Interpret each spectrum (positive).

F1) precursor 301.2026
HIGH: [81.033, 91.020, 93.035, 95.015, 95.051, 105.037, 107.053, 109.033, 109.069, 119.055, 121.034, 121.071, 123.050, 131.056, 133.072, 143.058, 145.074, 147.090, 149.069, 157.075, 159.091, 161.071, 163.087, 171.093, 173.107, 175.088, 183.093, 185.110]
By mass alone: 81.033 C5H5O+. RT 2.9 min.

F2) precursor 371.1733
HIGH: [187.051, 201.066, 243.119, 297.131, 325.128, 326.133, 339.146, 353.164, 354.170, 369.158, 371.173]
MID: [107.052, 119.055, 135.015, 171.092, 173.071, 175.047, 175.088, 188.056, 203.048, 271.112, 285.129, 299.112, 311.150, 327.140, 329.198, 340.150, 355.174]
Neutral losses: CH4O to 339.146. RT 2.9 min.

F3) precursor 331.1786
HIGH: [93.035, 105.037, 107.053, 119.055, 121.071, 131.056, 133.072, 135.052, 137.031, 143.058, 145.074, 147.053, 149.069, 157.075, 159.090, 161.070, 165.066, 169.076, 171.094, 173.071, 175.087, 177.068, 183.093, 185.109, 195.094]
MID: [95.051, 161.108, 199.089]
By mass alone: 161.108 C10H13N2+, 161.070 C9H9N2O+. RT 2.9 min.

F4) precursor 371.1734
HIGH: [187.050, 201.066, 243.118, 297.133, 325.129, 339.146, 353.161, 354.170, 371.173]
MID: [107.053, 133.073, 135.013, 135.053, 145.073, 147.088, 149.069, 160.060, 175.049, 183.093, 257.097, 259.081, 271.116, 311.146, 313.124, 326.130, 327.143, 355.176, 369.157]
Neutral losses: H2O to 353.161, CH4O to 339.146. RT 3.0 min.

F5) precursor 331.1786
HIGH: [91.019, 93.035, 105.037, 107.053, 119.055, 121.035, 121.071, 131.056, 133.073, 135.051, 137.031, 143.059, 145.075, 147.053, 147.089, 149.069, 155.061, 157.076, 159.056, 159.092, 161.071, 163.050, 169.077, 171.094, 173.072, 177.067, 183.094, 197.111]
By mass alone: 157.076 C10H9N2+, 155.061 C10H7N2+. RT 3.0 min.

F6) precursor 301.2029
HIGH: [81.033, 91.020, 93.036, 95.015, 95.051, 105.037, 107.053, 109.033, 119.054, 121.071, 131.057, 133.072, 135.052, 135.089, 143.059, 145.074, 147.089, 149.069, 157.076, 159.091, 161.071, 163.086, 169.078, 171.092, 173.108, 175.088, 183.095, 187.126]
By mass alone: 157.076 C10H9N2+, 81.033 C5H5O+. RT 3.0 min.

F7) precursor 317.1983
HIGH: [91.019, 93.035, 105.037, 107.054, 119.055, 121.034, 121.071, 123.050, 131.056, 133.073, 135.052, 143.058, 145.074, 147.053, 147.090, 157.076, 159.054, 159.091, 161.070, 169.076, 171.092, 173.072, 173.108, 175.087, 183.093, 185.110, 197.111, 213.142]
By mass alone: 157.076 C10H9N2+. RT 3.0 min.

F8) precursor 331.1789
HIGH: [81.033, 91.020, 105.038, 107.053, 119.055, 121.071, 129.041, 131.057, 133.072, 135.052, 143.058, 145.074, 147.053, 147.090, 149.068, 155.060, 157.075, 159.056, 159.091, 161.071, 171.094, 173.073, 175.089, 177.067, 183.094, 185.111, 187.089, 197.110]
By mass alone: 157.075 C10H9N2+, 81.033 C5H5O+. RT 3.0 min.

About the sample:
Sample origin: Sarcophyton glaucum
Instrument: maXis
Study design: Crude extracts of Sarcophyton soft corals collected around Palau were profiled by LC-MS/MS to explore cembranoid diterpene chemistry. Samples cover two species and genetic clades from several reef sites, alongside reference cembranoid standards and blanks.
Method: C18 reverse phase, ESI positive, maXis
Strain: S. glaucum clade D
Material: soft coral crude extract
Extract: dichloromethane-methanol (1:1)
Latitude and longitude as deposited: 7.08 N, 134.26 E
Setting: Turtle Cove
Title: Sarcophyton coral samples from Palau
